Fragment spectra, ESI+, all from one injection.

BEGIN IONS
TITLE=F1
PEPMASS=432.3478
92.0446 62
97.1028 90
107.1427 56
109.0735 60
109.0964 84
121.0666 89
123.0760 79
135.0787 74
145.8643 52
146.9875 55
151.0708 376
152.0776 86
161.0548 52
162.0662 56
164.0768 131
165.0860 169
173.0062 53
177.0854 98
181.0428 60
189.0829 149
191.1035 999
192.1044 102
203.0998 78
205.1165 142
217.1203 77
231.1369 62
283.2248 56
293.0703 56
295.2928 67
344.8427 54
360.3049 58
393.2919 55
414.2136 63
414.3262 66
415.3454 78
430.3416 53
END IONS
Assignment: Best ion formula, uncertain: C27H46NO3+. Much of the strong signal is not assigned to this ion. Observed at 13.6 min.

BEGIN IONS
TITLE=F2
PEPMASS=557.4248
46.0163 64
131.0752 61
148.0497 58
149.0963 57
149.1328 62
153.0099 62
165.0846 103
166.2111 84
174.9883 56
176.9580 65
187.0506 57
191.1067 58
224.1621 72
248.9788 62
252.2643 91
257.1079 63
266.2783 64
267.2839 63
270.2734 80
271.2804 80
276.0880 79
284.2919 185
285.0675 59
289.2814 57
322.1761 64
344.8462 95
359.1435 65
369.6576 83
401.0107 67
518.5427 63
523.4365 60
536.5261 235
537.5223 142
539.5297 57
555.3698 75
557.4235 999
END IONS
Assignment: Losses from the precursor: H2S to 523.4365. Small ions: 149.1328 C11H17+. Observed at 13.6 min.

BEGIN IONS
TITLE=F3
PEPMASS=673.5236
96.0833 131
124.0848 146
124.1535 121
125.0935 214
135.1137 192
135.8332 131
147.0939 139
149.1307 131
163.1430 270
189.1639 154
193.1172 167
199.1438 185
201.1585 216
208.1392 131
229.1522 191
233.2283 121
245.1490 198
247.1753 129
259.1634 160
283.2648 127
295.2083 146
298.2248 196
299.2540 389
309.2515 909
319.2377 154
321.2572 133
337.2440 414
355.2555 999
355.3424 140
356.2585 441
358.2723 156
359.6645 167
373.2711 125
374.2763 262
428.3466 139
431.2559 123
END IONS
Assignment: Small ions: 163.1430 C7H19N2O2+. Observed at 13.9 min.

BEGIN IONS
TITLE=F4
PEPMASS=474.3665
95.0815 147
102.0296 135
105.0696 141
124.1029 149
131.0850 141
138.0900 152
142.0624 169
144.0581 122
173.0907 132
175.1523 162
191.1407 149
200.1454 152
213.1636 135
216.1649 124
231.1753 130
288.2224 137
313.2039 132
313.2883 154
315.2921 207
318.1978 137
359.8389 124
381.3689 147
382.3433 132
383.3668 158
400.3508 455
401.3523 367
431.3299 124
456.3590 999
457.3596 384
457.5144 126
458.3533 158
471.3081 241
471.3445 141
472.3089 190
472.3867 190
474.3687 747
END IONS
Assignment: Small ions: 131.0850 C10H11+, 105.0696 C8H9+. Observed at 14.2 min.

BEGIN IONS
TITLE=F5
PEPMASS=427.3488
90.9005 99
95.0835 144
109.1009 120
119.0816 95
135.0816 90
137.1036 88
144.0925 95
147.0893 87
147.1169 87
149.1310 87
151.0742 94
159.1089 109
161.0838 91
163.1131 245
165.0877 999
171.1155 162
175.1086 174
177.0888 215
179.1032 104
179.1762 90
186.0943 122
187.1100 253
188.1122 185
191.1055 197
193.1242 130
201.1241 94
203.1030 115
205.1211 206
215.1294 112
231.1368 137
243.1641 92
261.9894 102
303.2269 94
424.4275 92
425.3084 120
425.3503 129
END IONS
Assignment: Small ions: 147.1169 C11H15+, 109.1009 C8H13+. Observed at 14.3 min.

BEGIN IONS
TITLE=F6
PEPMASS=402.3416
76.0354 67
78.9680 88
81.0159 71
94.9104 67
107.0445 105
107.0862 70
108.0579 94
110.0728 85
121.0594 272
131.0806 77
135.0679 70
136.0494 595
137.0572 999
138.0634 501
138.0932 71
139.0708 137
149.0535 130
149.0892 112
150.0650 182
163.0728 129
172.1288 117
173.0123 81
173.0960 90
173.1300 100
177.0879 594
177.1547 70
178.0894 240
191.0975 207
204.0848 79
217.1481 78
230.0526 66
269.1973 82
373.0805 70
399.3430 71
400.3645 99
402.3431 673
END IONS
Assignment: Small ions: 131.0806 C5H11N2O2+, 107.0862 C8H11+. Observed at 14.4 min.

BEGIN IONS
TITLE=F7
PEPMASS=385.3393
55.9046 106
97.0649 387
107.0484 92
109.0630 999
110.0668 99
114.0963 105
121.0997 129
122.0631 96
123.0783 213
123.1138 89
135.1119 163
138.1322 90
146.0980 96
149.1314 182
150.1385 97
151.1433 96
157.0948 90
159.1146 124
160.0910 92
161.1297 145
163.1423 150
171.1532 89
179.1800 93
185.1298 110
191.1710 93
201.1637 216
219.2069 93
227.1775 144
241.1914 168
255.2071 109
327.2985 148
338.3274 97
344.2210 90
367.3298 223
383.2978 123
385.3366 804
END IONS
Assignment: Losses from the precursor: H2O to 367.3298. Small ions: 163.1423 C7H19N2O2+, 135.1119 C5H15N2O2+. Observed at 14.6 min.

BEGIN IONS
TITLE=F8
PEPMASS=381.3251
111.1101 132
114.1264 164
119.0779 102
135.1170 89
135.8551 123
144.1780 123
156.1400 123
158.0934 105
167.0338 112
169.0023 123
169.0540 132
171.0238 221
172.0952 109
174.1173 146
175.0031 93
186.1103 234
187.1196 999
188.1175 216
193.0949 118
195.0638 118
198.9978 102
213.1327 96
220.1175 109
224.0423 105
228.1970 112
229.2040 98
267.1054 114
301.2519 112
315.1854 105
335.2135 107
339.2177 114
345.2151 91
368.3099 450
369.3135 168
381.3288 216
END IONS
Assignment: Small ions: 135.1170 C10H15+, 114.1264 C7H16N+. Observed at 15.0 min.

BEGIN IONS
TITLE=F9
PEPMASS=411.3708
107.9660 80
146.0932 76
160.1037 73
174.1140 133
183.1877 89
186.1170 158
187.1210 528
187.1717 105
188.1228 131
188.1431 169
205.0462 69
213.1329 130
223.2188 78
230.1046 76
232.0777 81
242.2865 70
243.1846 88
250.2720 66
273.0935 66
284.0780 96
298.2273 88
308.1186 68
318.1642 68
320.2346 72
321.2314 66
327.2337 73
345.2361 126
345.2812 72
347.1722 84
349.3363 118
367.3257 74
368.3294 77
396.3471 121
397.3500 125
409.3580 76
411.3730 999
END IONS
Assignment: Formula candidates: C28H47N2+ (35% of fragment height). Observed at 16.1 min.

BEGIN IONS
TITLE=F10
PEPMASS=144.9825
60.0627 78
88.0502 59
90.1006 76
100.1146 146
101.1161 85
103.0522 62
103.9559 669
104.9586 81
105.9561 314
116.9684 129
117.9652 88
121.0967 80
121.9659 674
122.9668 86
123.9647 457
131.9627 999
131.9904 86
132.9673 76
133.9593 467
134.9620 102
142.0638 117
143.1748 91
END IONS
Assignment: Likely inorganic or metal-containing ion. Confidence 0.80. Observed at 16.3 min.

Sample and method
The study covers: Homo sapiens, Rattus norvegicus
Acquired on: maXis
Preparation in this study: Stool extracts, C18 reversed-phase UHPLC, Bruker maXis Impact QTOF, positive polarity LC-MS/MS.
Material: stool
Method: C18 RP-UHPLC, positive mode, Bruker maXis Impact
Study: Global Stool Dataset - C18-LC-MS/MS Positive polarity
